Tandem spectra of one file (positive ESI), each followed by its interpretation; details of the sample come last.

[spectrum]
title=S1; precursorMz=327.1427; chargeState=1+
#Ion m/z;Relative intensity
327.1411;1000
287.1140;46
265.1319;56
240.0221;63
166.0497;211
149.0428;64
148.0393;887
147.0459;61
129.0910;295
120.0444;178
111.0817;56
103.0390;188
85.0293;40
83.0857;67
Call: Tentative composition C14H24NaO7+. This spectrum alone may not be enough to confirm it. RT = 100 s

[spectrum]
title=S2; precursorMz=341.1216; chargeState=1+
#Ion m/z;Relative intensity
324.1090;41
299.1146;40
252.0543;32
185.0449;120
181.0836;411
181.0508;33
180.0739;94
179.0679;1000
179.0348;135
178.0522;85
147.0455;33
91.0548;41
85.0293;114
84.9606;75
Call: C14H22NaO8+; most likely C14H22O8 as [M+Na]+. No structure assigned. This scan alone may not settle the call. RT = 101 s.
Fragment ions: 85.0293: C4H5O2+ | 91.0548: C7H7+ | 179.0348: C9H7O4+ | 179.0679: C8H12NaO3+ | 181.0836: C8H14NaO3+ | 185.0449: C8H9O5+

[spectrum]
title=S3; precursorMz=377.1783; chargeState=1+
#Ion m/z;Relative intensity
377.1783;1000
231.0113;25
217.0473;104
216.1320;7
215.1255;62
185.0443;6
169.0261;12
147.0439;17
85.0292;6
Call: C15H30NaO9+; most likely C15H30O9 as [M+Na]+. No structure assigned. RT = 103 s

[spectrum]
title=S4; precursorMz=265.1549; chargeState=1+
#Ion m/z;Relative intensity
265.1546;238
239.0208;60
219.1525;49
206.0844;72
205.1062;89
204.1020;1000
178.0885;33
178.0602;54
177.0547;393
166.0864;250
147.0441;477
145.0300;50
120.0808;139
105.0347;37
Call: C14H21N2O3+; most likely C14H20N2O3 as [M+H]+. No structure assigned. Likely class: Carboxylic acids and derivatives. RT = 104 s.
Fragment ions: 120.0808: C8H10N+ | 147.0441: C9H7O2+ | 166.0864: C9H12NO2+ loss of C5H9NO | 177.0547: C10H9O3+ loss of C4H12N2 | 204.1020: C12H14NO2+ loss of C2H7NO | 265.1546: precursor

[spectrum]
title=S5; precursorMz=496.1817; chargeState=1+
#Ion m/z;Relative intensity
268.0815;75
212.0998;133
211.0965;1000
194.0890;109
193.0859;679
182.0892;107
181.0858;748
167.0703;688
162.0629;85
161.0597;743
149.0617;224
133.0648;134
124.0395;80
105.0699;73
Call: Tentative composition C23H30NO11+. RT = 108 s.
Fragment ions: 105.0699: C8H9+ | 124.0395: C6H6NO2+ | 133.0648: C9H9O+ | 161.0597: C10H9O2+ | 167.0703: C9H11O3+ | 181.0858: C10H13O3+ | 193.0859: C11H13O3+ | 211.0965: C11H15O4+ | 268.0815: C12H14NO6+

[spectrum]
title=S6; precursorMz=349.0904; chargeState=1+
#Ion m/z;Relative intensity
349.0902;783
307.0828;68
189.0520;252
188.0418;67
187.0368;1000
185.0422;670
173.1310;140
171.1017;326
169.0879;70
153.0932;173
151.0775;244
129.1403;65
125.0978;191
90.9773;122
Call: C15H18NaO8+; most likely C15H18O8 as [M+Na]+. No structure assigned. This scan alone may not settle the call. RT = 109 s.
Fragment ions: 171.1017: C9H15O3+ | 185.0422: C6H10NaO5+ | 187.0368: C9H8NaO3+ | 189.0520: C9H10NaO3+ | 307.0828: C15H15O7+ loss of H3NaO | 349.0902: precursor

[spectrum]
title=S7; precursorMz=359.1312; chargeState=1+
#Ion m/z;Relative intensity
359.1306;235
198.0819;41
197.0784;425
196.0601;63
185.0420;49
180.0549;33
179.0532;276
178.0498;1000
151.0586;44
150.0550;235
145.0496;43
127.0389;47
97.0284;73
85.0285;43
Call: Ion formula C14H24NaO9+; adduct and structure open. Another ion of the same compound would help confirm this. Some main peaks are unassigned, so the spectrum may be mixed. RT = 115 s

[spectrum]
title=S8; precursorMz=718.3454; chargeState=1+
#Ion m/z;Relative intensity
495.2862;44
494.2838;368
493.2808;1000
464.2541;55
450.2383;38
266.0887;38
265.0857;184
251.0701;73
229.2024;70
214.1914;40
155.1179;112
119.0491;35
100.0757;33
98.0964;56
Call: Small ions: 98.0964 C6H12N+. No confident formula. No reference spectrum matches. RT = 126 s

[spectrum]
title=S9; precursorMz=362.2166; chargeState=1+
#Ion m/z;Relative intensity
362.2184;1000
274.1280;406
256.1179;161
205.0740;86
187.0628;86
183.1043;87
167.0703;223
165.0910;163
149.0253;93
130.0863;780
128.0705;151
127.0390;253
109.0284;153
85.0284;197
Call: Small ions: 130.0863 C6H12NO2+, 85.0284 C4H5O2+. No confident formula. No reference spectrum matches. RT = 127 s

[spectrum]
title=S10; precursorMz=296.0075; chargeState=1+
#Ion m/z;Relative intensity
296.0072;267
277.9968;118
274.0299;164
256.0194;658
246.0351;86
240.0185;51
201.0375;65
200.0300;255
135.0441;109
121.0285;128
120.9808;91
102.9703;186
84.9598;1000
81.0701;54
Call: Mass differences fit H2O to 277.9968. Small ions: 81.0701 C6H9+. No confident formula. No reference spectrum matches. RT = 129 s

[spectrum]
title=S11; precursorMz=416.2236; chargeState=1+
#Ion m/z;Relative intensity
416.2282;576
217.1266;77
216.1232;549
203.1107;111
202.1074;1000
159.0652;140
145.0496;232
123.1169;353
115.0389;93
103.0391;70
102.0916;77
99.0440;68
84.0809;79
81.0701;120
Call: Small ions: 123.1169 C9H15+, 115.0389 C5H7O3+, 103.0391 C4H7O3+, 102.0916 C5H12NO+, 84.0809 C5H10N+, 81.0701 C6H9+. No confident formula. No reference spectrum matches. RT = 132 s

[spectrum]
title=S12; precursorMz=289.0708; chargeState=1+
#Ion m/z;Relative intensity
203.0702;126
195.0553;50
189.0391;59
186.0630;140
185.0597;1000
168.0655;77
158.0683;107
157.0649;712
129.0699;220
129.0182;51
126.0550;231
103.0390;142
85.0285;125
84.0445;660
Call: Tentative composition C15H13O6+. RT = 132 s.
Fragment ions: 85.0285: C4H5O2+ | 103.0390: C4H7O3+ | 129.0182: C5H5O4+ | 129.0699: C10H9+ | 157.0649: C11H9O+ | 185.0597: C12H9O2+ | 189.0391: C7H9O6+ | 203.0702: C12H11O3+ loss of C3H2O3

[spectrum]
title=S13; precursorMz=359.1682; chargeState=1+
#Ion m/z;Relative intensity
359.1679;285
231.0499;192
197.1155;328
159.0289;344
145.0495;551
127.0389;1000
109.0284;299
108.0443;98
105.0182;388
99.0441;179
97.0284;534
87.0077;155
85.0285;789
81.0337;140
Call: Mass differences fit C6H10O5 to 197.1155. Small ions: 105.0182 C3H5O4+, 87.0077 C3H3O3+, 85.0285 C4H5O2+, 81.0337 C5H5O+. Tentative formulas, best first: C15H28NaO8+, score 0.13. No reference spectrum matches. RT = 135 s

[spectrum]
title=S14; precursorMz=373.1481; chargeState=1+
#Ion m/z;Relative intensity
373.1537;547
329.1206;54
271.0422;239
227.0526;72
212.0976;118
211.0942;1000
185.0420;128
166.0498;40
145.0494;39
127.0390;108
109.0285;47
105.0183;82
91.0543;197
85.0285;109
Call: Mass differences fit C6H10O5 to 211.0942. Small ions: 105.0183 C3H5O4+, 91.0543 C7H7+, 85.0285 C4H5O2+. Tentative formulas, best first: C15H26NaO9+, score 0.09. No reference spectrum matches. RT = 139 s

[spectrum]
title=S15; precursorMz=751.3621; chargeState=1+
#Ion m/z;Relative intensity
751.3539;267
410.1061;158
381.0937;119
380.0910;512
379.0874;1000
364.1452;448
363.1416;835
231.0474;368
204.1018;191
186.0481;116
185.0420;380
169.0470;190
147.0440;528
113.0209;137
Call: No confident formula. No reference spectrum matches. RT = 140 s

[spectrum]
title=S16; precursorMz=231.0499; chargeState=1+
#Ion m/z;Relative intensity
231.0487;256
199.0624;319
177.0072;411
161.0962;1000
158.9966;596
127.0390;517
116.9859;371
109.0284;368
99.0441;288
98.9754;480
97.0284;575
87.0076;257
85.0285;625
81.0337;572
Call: Ion formula C9H11O7+; adduct and structure open. This scan alone may not settle the call. Some main peaks are unassigned, so the spectrum may be mixed. RT = 140 s

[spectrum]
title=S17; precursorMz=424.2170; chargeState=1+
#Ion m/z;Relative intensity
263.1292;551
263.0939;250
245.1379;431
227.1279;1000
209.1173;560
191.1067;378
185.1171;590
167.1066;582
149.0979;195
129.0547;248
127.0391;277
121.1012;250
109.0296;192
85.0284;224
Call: C18H34NO10+; most likely C18H30O10 as [M+NH4]+. No structure assigned. RT = 149 s.
Fragment ions: 85.0284: C4H5O2+ | 121.1012: C9H13+ | 127.0391: C6H7O3+ | 129.0547: C6H9O3+ | 167.1066: C10H15O2+ | 185.1171: C10H17O3+ | 191.1067: C12H15O2+ | 209.1173: C12H17O3+ | 227.1279: C12H19O4+ | 245.1379: C12H21O5+ | 263.1292: C15H19O4+

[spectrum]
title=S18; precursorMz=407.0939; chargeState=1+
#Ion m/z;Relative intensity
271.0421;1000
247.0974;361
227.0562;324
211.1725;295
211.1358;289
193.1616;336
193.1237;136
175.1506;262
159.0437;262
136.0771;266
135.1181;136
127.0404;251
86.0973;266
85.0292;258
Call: Small ions: 86.0973 C5H12N+, 85.0292 C4H5O2+. No confident formula. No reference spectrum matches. RT = 157 s

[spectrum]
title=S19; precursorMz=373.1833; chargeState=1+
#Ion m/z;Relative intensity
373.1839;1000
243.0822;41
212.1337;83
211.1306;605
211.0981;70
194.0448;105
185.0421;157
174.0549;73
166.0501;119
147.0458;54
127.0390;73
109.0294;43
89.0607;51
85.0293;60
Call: Tentative composition C16H30NaO8+. May be an in-source fragment. RT = 158 s.
Fragment ions: 85.0293: C4H5O2+ | 89.0607: C4H9O2+ | 127.0390: C6H7O3+ | 185.0421: C6H10NaO5+ | 211.1306: C10H20NaO3+ | 373.1839: precursor

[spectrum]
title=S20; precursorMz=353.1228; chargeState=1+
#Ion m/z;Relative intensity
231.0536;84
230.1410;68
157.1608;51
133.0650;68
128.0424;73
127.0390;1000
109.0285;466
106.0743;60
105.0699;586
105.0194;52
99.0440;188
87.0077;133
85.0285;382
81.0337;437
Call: C17H21O8+; most likely C17H20O8 as [M+H]+. No structure assigned. RT = 160 s.
Fragment ions: 81.0337: C5H5O+ | 85.0285: C4H5O2+ | 87.0077: C3H3O3+ | 99.0440: C5H7O2+ | 105.0699: C8H9+ | 109.0285: C6H5O2+ | 127.0390: C6H7O3+ | 133.0650: C9H9O+

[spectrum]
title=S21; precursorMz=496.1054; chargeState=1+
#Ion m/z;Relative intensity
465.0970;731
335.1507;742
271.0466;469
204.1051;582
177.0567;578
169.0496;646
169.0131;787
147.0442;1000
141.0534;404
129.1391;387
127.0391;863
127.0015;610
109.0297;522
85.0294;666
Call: C19H23NNaO13+; most likely C19H23NO13 as [M+Na]+. No structure assigned. Another ion of the same compound would help confirm this. RT = 160 s.
Fragment ions: 85.0294: C4H5O2+ | 127.0391: C6H7O3+ | 147.0442: C9H7O2+ | 169.0131: C7H5O5+ | 169.0496: C8H9O4+ | 177.0567: C13H7N+•

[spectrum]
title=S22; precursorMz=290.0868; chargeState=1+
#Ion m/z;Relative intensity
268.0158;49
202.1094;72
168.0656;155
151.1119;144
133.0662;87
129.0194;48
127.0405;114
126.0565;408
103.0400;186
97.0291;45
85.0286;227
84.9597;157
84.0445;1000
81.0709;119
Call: Small ions: 85.0286 C4H5O2+, 84.0445 C4H6NO+. No confident formula. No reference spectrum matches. RT = 160 s

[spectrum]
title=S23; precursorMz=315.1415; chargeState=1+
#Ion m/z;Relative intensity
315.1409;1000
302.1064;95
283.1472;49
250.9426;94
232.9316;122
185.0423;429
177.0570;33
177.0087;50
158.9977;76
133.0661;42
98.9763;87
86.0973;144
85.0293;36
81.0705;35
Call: Small ions: 86.0973 C5H12N+, 85.0293 C4H5O2+, 81.0705 C6H9+. No confident formula. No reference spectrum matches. RT = 162 s

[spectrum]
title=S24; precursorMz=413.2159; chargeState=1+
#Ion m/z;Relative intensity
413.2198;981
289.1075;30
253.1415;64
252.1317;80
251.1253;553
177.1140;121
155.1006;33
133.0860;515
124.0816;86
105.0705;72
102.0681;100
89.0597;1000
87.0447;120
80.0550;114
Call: Small ions: 133.0860 C6H13O3+, 105.0705 C8H9+, 89.0597 C4H9O2+, 87.0447 C4H7O2+. No confident formula. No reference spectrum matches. RT = 163 s

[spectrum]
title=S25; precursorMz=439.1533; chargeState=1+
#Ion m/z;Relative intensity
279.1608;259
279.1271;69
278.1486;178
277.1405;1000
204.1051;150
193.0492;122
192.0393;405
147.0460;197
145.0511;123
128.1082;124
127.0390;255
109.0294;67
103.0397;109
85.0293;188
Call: Small ions: 103.0397 C4H7O3+, 85.0293 C4H5O2+. No confident formula. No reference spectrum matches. RT = 163 s

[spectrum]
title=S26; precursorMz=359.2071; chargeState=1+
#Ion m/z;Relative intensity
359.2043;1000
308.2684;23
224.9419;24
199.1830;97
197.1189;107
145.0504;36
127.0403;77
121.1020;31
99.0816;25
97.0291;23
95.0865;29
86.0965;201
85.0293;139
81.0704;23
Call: Small ions: 121.1020 C9H13+, 97.0291 C5H5O2+, 86.0965 C5H12N+, 85.0293 C4H5O2+, 81.0704 C6H9+. No confident formula. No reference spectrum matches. RT = 164 s

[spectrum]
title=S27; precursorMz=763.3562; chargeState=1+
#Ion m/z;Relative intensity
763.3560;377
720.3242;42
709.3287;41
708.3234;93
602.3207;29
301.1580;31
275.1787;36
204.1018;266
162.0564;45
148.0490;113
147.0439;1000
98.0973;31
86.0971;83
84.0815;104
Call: Tentative composition C40H51N4O11+. Another ion of the same compound would help confirm this. RT = 166 s.
Fragment ions: 84.0815: C5H10N+ | 86.0971: C5H12N+ | 147.0439: C9H7O2+ | 204.1018: C12H14NO2+ | 763.3560: precursor

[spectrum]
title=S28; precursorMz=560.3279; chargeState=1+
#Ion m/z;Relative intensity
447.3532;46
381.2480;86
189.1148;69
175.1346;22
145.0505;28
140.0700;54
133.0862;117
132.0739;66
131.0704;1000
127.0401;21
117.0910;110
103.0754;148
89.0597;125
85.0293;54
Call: Tentative composition C24H50NO13+. RT = 171 s.
Fragment ions: 85.0293: C4H5O2+ | 89.0597: C4H9O2+ | 103.0754: C5H11O2+ | 117.0910: C6H13O2+ | 131.0704: C6H11O3+ | 133.0862: C6H13O3+ | 381.2480: C18H37O8+

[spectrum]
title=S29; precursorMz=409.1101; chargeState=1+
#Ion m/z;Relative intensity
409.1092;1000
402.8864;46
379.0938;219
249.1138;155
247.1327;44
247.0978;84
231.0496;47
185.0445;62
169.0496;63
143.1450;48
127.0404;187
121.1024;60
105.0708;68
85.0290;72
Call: Small ions: 105.0708 C8H9+, 85.0290 C4H5O2+. No confident formula. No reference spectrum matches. RT = 171 s

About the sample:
Species: Zea mays with Bacillus subtilis
Acquired on: Q-Exactive
Preparation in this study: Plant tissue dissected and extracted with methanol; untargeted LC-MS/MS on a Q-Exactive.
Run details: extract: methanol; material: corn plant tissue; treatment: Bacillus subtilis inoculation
Dataset: Corn-Bacillus Interaction V
Repository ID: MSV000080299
